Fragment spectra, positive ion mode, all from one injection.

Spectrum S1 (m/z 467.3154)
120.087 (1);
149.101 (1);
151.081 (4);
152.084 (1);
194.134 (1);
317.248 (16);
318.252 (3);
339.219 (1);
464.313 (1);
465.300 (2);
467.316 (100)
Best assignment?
Best ion formula, uncertain: C28H44NaO4+. This scan alone may not settle the call. Observed at 7.3 min.

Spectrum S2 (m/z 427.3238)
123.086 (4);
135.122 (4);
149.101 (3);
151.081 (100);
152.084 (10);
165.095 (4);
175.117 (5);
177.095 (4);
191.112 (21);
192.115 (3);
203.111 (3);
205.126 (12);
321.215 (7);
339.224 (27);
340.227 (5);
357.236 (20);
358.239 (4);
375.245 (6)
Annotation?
C28H43O3+; most likely C28H42O3 as [M+H]+. No structure assigned. Much of the strong signal is not assigned to this ion. Observed at 7.3 min.

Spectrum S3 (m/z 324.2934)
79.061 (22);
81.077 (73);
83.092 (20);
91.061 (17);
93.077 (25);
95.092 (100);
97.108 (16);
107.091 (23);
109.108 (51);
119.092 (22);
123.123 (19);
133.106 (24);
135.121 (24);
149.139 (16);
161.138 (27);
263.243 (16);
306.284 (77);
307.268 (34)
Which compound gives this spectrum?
The ion is C20H38NO2+. This scan alone may not settle the call. Much of the strong signal is not assigned to this ion. Observed at 7.3 min.

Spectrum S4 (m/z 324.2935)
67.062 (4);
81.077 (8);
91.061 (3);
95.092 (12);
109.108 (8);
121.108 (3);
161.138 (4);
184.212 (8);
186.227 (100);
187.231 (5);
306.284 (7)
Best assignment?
The ion is C20H38NO2+. Much of the strong signal is not assigned to this ion. Observed at 7.3 min.

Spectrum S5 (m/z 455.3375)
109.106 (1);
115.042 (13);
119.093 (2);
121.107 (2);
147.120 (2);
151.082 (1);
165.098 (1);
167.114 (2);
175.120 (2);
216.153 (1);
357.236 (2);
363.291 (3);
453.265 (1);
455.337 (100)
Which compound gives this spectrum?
Best ion formula, uncertain: C24H48NaO6+. This scan alone may not settle the call. Observed at 7.3 min.

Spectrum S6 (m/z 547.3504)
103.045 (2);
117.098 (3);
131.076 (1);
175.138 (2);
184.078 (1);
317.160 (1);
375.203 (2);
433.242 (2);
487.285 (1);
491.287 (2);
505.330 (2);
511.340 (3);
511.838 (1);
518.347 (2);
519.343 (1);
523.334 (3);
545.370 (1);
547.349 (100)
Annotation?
Neutral losses: C4H8 to 491.287. Observed at 7.4 min.

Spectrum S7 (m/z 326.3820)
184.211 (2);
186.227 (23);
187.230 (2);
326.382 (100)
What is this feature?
Best ion formula, uncertain: C22H48N+. This scan alone may not settle the call. Observed at 7.4 min.

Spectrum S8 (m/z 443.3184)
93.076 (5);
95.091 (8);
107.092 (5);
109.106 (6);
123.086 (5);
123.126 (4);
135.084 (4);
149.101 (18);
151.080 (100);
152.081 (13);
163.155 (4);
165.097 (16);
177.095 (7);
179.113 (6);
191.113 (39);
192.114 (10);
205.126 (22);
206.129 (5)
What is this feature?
Best ion formula, uncertain: C28H43O4+. This scan alone may not settle the call. Much of the strong signal is not assigned to this ion. Observed at 7.9 min.

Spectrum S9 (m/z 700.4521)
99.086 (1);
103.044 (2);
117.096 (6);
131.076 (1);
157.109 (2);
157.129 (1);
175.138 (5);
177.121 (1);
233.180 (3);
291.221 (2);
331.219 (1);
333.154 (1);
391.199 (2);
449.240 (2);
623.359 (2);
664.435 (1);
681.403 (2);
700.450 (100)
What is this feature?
Neutral losses: 2 H2O to 664.435. Observed at 7.9 min.

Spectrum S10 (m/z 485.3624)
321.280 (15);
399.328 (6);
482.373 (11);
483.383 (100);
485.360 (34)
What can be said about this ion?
The ion is C29H50NaO4+. Another ion of the same compound would help confirm this. Much of the strong signal is not assigned to this ion. Observed at 8.1 min.

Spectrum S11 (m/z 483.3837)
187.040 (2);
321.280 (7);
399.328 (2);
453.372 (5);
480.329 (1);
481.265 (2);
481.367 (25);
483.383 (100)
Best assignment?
Best ion formula, uncertain: C30H52NaO3+. This scan alone may not settle the call. Observed at 8.2 min.

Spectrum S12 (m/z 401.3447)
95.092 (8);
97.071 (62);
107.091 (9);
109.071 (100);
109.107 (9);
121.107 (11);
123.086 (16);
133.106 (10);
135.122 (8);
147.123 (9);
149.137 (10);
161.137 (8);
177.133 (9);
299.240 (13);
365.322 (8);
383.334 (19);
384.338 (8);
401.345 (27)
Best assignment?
C27H45O2+; most likely C27H44O2 as [M+H]+. No structure assigned. Much of the strong signal is not assigned to this ion. Observed at 8.2 min.

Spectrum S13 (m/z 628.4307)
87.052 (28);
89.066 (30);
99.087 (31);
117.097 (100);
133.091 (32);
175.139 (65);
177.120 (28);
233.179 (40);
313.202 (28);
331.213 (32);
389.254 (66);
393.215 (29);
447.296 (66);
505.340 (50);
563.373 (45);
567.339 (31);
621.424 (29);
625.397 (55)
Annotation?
Likely siloxane background ion. This scan alone may not settle the call. Observed at 9.0 min.

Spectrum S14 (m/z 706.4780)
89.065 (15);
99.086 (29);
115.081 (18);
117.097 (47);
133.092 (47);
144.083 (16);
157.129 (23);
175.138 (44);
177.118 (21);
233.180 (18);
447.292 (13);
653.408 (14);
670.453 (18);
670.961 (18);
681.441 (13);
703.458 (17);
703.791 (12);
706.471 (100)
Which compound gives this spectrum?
Neutral losses: 2 H2O to 670.453. Small ions: 144.083 C10H10N+. Observed at 9.0 min.

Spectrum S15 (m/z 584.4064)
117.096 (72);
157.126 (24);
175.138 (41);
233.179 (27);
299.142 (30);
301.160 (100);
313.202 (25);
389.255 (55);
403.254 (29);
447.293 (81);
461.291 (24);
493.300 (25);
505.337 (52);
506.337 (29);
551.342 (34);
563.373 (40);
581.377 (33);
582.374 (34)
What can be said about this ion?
Best ion formula, uncertain: C28H58NO11+. The call may need more than this one scan. Much of the strong signal is not assigned to this ion. Observed at 9.1 min.

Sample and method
Organism: Mus musculus
Mass spectrometer: impact
Method: LC-MS C18 positive ESI, maXis Impact
Treatment: uninfected control
Time: day 24 post-infection
Infection phase: post
Material: feces
Extract: 50% methanol
Health: healthy
Latitude and longitude as deposited: 32.84 N, 117.26 W
